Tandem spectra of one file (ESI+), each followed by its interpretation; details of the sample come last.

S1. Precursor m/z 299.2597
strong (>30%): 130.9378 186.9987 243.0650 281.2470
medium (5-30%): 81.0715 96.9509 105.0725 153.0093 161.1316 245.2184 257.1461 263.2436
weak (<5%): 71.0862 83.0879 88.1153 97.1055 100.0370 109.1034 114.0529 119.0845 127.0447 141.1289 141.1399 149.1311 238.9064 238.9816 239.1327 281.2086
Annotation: The ion is C18H35O3+. This scan alone may not settle the call. Much of the strong signal is not assigned to this ion. Eluted at 179 s.

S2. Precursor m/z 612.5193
strong (>30%): 559.4704 [C36H63O4+ (loss of 2 H2O + NH3)] 577.4803 [C36H65O5+ (loss of H2O + NH3)] 595.4883
medium (5-30%): 279.2323 [C18H31O2+] 297.2415 [C18H33O3+] 391.3572 [C26H47O2+] 405.3738 [C27H49O2+] 435.3455 541.4613 [C36H61O3+ (loss of H9NO3)] 612.5218 [precursor]
weak (<5%): 139.1102 185.1151 245.2273 261.2245 263.2378 277.2177 315.2532 375.3620 393.3651 399.3246 403.3524 417.3417 421.3700 449.2674 463.3787 523.4525 525.3834 575.6345
Annotation: C36H70NO6+; most likely C36H66O6 as [M+NH4]+. No structure assigned. Eluted at 138 s.

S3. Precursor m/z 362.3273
strong (>30%): 327.2899 [C20H39O3+ (loss of H2O + NH3)] 345.3010 [C20H41O4+ (loss of NH3)]
medium (5-30%): 253.2525 [C17H33O+ (loss of C3H11NO3)] 362.3248 [precursor]
weak (<5%): 57.0730 71.0876 81.0714 83.0866 85.1020 95.0856 97.1024 109.1012 123.1161 137.1316 235.2428 271.2625 [C17H35O2+ (loss of C3H9NO2)]
Annotation: Probably MG 17:0, C20H40O4, as [M+NH4]+. Eluted at 197 s.

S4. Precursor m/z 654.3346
strong (>30%): 581.2426 [C29H43O8P2+ (loss of C4H11N)] 637.3048 [C33H51O8P2+ (loss of NH3)]
medium (5-30%): 525.1788 [C25H35O8P2+ (loss of C8H19N)] 654.3317 [precursor]
weak (<5%): 337.0222 393.0850 469.1171
Annotation: Tentatively CC(C)(C)c1ccc(OP2(=O)OCC3(CO2)COP(=O)(Oc2ccc(C(C)(C)C)cc2C(C)(C)C)OC3)c(C(C)(C)C)c1 (C33H50O8P2, [M+NH4]+). Eluted at 164 s.
Structure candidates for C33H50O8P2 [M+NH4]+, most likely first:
- CC(C)(C)c1ccc(OP2(=O)OCC3(CO2)COP(=O)(Oc2ccc(C(C)(C)C)cc2C(C)(C)C)OC3)c(C(C)(C)C)c1: 0.63
- something else: 0.37

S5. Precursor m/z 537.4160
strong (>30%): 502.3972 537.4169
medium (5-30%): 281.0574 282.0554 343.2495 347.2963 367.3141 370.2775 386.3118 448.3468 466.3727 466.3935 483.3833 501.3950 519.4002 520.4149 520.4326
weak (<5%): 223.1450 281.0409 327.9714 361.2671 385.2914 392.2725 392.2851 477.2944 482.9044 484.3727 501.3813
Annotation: Ion formula probably C30H58NaO6+. This scan alone may not settle the call. Eluted at 76 s.

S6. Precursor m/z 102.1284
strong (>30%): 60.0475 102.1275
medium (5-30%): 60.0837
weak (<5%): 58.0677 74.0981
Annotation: Ion formula probably C6H16N+. Eluted at 178 s.

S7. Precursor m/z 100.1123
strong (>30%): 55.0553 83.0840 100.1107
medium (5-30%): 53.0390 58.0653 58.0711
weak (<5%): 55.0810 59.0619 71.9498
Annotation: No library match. No formula scored well. Mass differences fit C3H6 to 58.0653, C2H7N to 55.0553. Low-mass fragments fit 58.0653 C3H8N+, 55.0553 C4H7+. Eluted at 5 s.

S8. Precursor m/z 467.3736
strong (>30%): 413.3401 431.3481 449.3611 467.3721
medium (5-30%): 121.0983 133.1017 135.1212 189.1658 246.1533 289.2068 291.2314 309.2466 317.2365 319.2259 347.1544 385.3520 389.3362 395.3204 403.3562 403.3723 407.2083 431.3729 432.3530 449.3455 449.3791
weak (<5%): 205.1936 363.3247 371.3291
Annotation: The ion is C28H51O5+. Eluted at 65 s.

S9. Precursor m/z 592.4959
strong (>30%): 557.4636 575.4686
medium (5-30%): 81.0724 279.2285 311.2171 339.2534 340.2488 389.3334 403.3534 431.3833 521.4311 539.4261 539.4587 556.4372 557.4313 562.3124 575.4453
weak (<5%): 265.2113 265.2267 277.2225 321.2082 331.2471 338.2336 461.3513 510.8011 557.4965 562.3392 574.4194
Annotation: Ion formula probably C36H66NO5+. Another ion of the same compound would help confirm this. Eluted at 138 s.

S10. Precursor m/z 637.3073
strong (>30%): 581.2419 [C29H43O8P2+ (loss of C4H8)] 637.3043 [precursor]
medium (5-30%): 337.0231 [C11H15O8P2+] 393.0863 [C15H23O8P2+] 525.1793 [C25H35O8P2+ (loss of C8H16)]
weak (<5%): 239.0465 469.1146 635.2747
Annotation: Ion formula probably C33H51O8P2+. Another ion of the same compound would help confirm this. Eluted at 164 s.

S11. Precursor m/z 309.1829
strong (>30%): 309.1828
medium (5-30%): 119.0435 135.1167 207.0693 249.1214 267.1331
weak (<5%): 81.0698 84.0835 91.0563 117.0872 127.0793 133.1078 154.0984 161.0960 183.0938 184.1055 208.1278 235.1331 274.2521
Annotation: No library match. No formula scored well. Low-mass fragments fit 135.1167 C10H15+, 81.0698 C6H9+. Eluted at 42 s.

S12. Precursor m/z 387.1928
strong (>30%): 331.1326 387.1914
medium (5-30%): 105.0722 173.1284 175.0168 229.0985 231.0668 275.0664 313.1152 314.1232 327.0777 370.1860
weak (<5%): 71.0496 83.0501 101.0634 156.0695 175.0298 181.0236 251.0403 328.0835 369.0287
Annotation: Ion formula probably C21H27N2O5+. This scan alone may not settle the call. Eluted at 50 s.

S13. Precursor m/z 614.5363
strong (>30%): 281.2473 [C18H33O2+] 317.2708 [C18H37O4+] 561.4842 579.4993 [C36H67O5+ (loss of H2O + NH3)] 597.5063 [C36H69O6+ (loss of NH3)] 614.5336 [precursor]
medium (5-30%): 111.1175 [C8H15+] 175.1481 [C13H19+] 193.1594 [C13H21O+] 245.2286 263.2397 299.2600 [C18H35O3+] 401.3407 407.3589 419.3456 423.3854 [C27H51O3+ (loss of C9H21NO3)] 437.3622 543.4687
weak (<5%): 97.1052 133.1020 137.1289 185.1651 253.2502 269.2543 315.2599 561.5150 596.4100 597.5560
Annotation: C36H72NO6+; most likely C36H68O6 as [M+NH4]+. No structure assigned. Eluted at 157 s.

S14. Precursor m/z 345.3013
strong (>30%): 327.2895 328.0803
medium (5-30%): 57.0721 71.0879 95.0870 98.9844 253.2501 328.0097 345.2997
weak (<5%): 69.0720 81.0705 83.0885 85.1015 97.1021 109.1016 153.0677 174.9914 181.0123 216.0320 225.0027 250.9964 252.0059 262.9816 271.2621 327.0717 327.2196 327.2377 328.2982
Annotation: The ion is C20H41O4+. This scan alone may not settle the call. Eluted at 183 s.

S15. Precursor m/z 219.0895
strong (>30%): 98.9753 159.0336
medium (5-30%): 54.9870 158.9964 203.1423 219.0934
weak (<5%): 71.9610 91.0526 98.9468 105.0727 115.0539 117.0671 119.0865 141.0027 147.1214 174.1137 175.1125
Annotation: Reads as metal adduct ion. Eluted at 55 s.

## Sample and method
Source: Homo sapiens
Study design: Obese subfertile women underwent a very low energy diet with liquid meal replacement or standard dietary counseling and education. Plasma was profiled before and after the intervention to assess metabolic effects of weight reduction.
Material: plasma
Project: Metabolomics Workbench ST000708 - GNPS - Metabolic effects of weight reduction of very low energy diet vs dietary counseling
Keywords: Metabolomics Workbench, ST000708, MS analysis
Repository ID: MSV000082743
